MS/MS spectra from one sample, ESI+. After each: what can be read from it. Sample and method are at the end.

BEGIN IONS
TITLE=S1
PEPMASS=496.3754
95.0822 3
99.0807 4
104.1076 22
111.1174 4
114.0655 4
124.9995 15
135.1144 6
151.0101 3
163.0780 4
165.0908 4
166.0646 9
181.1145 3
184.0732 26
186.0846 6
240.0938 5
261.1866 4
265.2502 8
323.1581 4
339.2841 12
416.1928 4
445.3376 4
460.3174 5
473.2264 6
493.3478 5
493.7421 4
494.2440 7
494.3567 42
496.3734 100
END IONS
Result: Likely formula C25H54NO6P ([M+H]+, ion C25H55NO6P+). It comes off at 8.2 min.

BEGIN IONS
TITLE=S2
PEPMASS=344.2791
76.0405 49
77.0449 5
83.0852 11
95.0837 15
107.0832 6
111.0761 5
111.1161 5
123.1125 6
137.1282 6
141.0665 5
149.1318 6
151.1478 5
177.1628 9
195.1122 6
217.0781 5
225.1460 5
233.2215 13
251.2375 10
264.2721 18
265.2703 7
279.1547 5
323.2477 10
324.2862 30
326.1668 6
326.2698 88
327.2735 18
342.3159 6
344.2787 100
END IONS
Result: The ion is C19H38NO4+. It comes off at 8.3 min.

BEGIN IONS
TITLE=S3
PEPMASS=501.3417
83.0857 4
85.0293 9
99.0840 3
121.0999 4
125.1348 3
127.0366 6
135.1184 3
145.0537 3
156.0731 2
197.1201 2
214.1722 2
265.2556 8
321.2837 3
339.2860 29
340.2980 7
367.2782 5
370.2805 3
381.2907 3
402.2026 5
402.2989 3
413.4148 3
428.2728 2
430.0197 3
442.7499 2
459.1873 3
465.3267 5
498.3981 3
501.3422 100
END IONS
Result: Best ion formula, uncertain: C27H49O8+. A better scan would help confirm this. It comes off at 8.3 min.

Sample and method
Sample origin: Mus musculus
Mass spectrometer: maXis
Study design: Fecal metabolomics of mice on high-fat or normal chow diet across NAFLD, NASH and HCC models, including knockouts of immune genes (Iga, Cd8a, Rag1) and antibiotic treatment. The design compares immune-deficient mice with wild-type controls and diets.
Sample: treatment: high-fat diet; method: reverse phase C18, ESI positive, maXis Impact HD; time: 6 months; material: feces; strain: C57Bl/6; genotype: wild type; extract: ethanol-water (9:1); health: NASH, obesity; antibiotics: none
Study: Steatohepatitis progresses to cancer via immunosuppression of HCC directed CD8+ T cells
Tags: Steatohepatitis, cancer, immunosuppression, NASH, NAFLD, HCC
